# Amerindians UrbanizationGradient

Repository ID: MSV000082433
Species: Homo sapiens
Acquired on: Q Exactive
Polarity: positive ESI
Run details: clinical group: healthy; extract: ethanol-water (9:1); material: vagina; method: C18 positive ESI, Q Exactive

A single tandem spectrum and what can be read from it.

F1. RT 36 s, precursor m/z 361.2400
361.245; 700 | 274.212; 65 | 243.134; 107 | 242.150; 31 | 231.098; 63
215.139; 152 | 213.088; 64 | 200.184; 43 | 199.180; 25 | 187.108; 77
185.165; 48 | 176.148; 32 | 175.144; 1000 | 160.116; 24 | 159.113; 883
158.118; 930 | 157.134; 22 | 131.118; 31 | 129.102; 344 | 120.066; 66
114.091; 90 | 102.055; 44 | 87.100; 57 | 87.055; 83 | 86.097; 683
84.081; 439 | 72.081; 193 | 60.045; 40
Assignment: Low-mass fragments fit 120.066 C4H10NO3+, 87.055 C3H7N2O+, 86.097 C5H12N+, 84.081 C5H10N+, 72.081 C4H10N+. Commonly read as 86.097 (leucine or isoleucine immonium), 84.081 (lysine or pipecolate immonium), though other structures fit.
